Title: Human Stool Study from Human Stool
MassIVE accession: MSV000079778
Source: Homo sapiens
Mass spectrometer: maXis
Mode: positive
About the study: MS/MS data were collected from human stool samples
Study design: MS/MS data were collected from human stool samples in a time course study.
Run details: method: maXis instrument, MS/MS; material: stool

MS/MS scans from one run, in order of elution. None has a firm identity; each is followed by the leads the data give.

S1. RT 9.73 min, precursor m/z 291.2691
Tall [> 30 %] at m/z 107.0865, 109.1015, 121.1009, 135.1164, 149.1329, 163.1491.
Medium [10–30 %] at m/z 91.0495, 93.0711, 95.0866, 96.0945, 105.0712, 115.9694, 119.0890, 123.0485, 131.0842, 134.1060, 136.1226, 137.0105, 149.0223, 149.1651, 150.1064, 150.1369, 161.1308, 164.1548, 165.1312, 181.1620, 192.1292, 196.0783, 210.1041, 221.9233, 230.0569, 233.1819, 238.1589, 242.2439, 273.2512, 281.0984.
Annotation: Best ion formula, uncertain: C20H35O+.

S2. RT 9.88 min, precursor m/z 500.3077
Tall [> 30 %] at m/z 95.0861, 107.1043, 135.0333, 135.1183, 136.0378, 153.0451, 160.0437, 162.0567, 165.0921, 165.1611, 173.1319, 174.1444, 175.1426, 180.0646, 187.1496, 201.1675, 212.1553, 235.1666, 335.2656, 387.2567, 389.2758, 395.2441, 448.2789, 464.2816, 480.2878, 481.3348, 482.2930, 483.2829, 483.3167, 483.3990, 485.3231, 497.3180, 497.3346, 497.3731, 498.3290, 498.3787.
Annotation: Tentatively Cilobradine, COc1ccc(CCN2CCCC(CN3CCc4cc(OC)c(OC)cc4CC3=O)C2)cc1OC (C28H38N2O5, [M+NH4]+).

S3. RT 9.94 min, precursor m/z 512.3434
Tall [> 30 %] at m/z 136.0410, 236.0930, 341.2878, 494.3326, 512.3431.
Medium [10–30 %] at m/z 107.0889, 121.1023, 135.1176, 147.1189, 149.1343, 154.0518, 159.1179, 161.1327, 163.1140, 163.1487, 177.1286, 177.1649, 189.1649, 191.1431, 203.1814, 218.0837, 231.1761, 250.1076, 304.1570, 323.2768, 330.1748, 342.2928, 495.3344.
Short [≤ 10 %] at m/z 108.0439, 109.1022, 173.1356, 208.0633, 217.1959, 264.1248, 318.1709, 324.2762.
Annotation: Mass differences fit H2O to 494.3326. Small ions: 163.1487 C12H19+.

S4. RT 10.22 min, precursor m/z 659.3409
Tall [> 30 %] at m/z 641.3318 [C37H45N4O6+ (loss of H2O)], 642.3334.
Medium [10–30 %] at m/z 623.3162 [C37H43N4O5+ (loss of 2 H2O)], 659.3452 [C37H47N4O7+ precursor].
Short [≤ 10 %] at m/z 155.0682, 365.1950, 494.3362, 561.3994, 605.3074 [C37H41N4O4+ (loss of 3 H2O)], 624.3153, 624.3361, 625.3226, 643.3306.
Annotation: Best ion formula, uncertain: C37H47N4O7+.

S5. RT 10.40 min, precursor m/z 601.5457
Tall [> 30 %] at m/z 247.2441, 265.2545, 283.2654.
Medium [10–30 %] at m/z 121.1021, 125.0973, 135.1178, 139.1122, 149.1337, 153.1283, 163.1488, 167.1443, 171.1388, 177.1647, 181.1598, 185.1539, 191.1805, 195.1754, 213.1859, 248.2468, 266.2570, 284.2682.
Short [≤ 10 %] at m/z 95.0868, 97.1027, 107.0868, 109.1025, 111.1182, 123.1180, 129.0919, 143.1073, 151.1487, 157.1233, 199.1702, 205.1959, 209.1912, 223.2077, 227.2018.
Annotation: Small ions: 143.1073 C8H15O2+, 139.1122 C9H15O+.

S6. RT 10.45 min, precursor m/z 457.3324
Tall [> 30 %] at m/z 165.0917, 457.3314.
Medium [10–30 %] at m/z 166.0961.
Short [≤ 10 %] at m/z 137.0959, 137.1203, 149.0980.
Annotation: Best ion formula, uncertain: C29H45O4+. A better scan would help confirm this.

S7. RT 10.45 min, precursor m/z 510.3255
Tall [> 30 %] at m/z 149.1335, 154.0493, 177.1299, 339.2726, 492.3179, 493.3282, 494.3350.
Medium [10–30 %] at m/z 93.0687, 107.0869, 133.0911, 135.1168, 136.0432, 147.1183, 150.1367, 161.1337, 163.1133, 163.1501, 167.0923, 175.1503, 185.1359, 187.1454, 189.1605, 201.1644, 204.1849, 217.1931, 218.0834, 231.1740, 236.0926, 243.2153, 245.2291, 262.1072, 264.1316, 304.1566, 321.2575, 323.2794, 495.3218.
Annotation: Mass differences fit H2O to 492.3179. Small ions: 135.1168 C10H15+.

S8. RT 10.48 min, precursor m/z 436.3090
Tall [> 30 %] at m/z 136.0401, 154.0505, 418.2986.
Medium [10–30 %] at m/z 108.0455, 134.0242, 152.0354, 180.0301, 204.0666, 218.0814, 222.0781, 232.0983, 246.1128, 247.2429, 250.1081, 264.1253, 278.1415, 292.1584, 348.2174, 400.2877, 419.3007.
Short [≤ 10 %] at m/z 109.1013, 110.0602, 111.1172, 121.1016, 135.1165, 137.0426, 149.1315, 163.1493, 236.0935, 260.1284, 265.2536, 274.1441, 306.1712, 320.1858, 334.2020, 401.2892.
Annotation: Mass differences fit H2O to 418.2986, 2 H2O to 400.2877. Small ions: 149.1315 C11H17+, 135.1165 C10H15+, 121.1016 C9H13+, 111.1172 C8H15+, 109.1013 C8H13+.
